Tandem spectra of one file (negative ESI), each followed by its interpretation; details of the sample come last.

{"Id": 1, "ParentMz": 238.0752, "peaks": [[79.956,1.00],[238.076,0.33],[178.053,0.28,"C6H12NO3S- (loss of C2H4O2)"],[114.091,0.15,"C6H12NO-"],[80.964,0.09,"HO3S-"],[206.049,0.08],[96.959,0.06,"HO4S-"]]}
-> Ion formula probably C8H16NO5S-. Class: Carboxylic acids and derivatives.

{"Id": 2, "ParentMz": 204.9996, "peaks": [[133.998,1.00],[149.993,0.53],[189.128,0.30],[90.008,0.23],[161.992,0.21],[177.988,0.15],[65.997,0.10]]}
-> Neutral losses: HCN to 177.988, HNCO to 161.992.

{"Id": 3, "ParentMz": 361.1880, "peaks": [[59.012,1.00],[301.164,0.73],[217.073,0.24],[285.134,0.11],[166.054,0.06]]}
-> Neutral losses: C2H4O2 to 301.164. Small ions: 59.012 C2H3O2-.

{"Id": 4, "ParentMz": 193.0531, "peaks": [[96.958,1.00,"HO4S- (loss of C7H12)"],[193.053,0.35,"C7H13O4S- precursor"]]}
-> C7H13O4S-; most likely C7H14O4S as [M-H]-. No structure assigned. Class: Organic sulfuric acids and derivatives.
Chance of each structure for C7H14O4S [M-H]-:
(1,2-dimethylcyclopentyl) hydrogen sulfate, CC1CCCC1(C)OS(=O)(=O)O 0.12
[(2R,3S)-3-methylhex-5-en-2-yl] hydrogen sulfate, C=CCC(C)C(C)OS(=O)(=O)O 0.09
none of these 0.79

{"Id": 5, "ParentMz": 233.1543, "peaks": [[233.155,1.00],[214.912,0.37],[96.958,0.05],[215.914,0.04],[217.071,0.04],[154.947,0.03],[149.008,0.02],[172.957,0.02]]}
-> Reads as inorganic or metal-containing ion.

{"Id": 6, "ParentMz": 261.0441, "peaks": [[96.959,1.00,"HO4S-"],[261.045,0.16]]}
-> C10H13O6S-; most likely C10H14O6S as [M-H]-. No structure assigned.

{"Id": 7, "ParentMz": 263.0960, "peaks": [[96.959,1.00,"HO4S-"],[263.098,0.31],[79.956,0.05]]}
-> C11H19O5S-; most likely C11H20O5S as [M-H]-. No structure assigned.

{"Id": 8, "ParentMz": 329.1034, "peaks": [[139.038,1.00,"C7H7O3-"],[329.101,0.27,"C18H17O6- precursor"],[71.049,0.18,"C4H7O-"],[193.051,0.10],[97.028,0.08,"C5H5O2-"],[95.048,0.06,"C6H7O-"]]}
-> C18H17O6-; most likely C18H18O6 as [M-H]-. No structure assigned.
Chance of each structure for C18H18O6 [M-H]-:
7-O-Methyleucomol, COc1ccc(CC2(O)COc3cc(OC)cc(O)c3C2=O)cc1 0.22
COc1ccc(CC2COc3c(C)c(O)cc(O)c3C2=O)c(O)c1 0.06
none of these 0.72

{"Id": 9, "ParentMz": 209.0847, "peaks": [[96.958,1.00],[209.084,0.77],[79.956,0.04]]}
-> Reads as inorganic or metal-containing ion.

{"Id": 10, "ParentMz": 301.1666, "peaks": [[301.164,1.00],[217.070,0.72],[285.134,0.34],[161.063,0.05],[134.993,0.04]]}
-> Tentative formulas, best first: C15H25O6-, score 0.62; C16H21N4O2-, score 0.26; C16H29OS2-, score 0.12. Top candidate: [M-H]- of C15H26O6. Under C15H25O6-: peaks explained: 285.134 C14H21O6-, 217.070 C9H13O6-, 134.993 C3H3O6-.

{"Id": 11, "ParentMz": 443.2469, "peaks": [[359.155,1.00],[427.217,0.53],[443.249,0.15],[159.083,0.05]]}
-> Tentative formulas, best first: C19H39O11-, score 0.16.

{"Id": 12, "ParentMz": 653.3009, "peaks": [[78.957,1.00,"O3P-"],[653.302,0.47,"C33H51O9P2- precursor"],[148.999,0.05,"C4H6O4P-"],[447.132,0.05,"C19H29O8P2-"],[285.124,0.04]]}
-> Ion formula probably C33H51O9P2-.

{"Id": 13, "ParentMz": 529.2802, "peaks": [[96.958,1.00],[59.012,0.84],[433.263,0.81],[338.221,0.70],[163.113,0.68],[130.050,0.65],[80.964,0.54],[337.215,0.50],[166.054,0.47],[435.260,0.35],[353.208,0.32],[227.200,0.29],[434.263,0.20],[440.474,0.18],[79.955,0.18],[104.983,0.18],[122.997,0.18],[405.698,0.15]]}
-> Small ions: 163.113 C11H15O-, 130.050 C5H8NO3-, 59.012 C2H3O2-.

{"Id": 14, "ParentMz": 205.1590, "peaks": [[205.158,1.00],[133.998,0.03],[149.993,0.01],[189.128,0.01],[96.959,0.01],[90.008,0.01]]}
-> Ion formula probably C14H21O-.

{"Id": 15, "ParentMz": 313.1086, "peaks": [[207.065,1.00,"C11H11O4-"],[313.107,0.28,"C18H17O5- precursor"],[179.071,0.11,"C10H11O3-"],[192.042,0.04]]}
-> C18H17O5-; most likely C18H18O5 as [M-H]-. No structure assigned.
Chance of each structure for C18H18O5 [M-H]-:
COc1cc(OC)c2c(c1)C(=O)C(Cc1ccccc1O)CO2 0.05
COc1cc(OC)c2c(c1)OCC(Cc1ccc(O)cc1)C2=O 0.05
none of these 0.90

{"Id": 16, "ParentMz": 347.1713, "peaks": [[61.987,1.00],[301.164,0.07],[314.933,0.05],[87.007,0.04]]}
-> Tentative formulas, best first: C17H23N4O4-, score 0.30.

{"Id": 17, "ParentMz": 343.1188, "peaks": [[153.054,1.00,"C8H9O3-"],[343.117,0.31,"C19H19O6- precursor"],[85.065,0.12,"C5H9O-"],[207.065,0.12,"C11H11O4-"],[111.044,0.09,"C6H7O2-"],[109.064,0.05,"C7H9O-"],[97.028,0.04,"C5H5O2-"]]}
-> Ion formula probably C19H19O6-.
Chance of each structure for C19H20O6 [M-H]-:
COc1ccc(CC2COc3c(C)c(O)c(C)c(O)c3C2=O)c(O)c1 0.16
COc1ccc(CC2COc3c(C)c(O)c(C)c(O)c3C2=O)cc1O 0.10
COc1ccc(CC2C(=O)c3c(O)c(C)c(O)c(C)c3OC2O)cc1 0.04
none of these 0.70

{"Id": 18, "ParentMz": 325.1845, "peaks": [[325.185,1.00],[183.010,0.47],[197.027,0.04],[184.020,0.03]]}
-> Tentative formulas, best first: C18H29O3S-, score 0.36. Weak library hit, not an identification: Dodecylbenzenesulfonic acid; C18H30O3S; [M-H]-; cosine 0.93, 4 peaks. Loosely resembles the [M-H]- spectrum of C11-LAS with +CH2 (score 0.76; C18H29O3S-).

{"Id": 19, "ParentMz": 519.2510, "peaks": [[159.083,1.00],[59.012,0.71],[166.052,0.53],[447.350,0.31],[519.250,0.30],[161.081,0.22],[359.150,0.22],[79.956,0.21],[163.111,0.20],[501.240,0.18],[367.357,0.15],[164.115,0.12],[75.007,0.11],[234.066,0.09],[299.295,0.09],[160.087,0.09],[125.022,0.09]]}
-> Neutral losses: H2O to 501.240. Small ions: 75.007 C2H3O3-, 59.012 C2H3O2-.

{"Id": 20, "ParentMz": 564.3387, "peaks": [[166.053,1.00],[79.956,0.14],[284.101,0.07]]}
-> Tentative formulas, best first: C31H50NO6S-, score 0.13.

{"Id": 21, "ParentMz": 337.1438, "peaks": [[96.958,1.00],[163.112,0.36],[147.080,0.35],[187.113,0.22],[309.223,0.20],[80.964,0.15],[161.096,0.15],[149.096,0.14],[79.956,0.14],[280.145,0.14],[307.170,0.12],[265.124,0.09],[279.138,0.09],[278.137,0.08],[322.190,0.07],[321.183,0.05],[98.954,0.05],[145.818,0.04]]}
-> Tentative formulas, best first: C13H25N2O6S-, score 0.11.

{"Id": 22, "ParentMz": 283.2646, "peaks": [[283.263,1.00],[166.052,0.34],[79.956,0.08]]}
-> The ion is C18H35O2-. May be an in-source fragment.

{"Id": 23, "ParentMz": 633.5094, "peaks": [[279.231,1.00,"C18H31O2-"]]}
-> Ion formula probably C39H69O6-.

{"Id": 24, "ParentMz": 195.0687, "peaks": [[96.958,1.00,"HO4S- (loss of C7H14)"],[195.069,0.81,"C7H15O4S- precursor"]]}
-> C7H15O4S-; most likely C7H16O4S as [M-H]-. No structure assigned. Class: Organic sulfuric acids and derivatives.
Chance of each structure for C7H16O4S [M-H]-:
heptyl hydrogen sulfate, CCCCCCCOS(=O)(=O)O 0.06
[(2S)-5-methylhexan-2-yl] hydrogen sulfate, CC(C)CCC(C)OS(=O)(=O)O 0.05
none of these 0.89

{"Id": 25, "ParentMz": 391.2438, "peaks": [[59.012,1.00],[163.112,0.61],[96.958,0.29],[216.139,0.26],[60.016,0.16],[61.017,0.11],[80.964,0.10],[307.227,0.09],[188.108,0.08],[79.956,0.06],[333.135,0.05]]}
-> Small ions: 163.112 C11H15O-, 59.012 C2H3O2-.
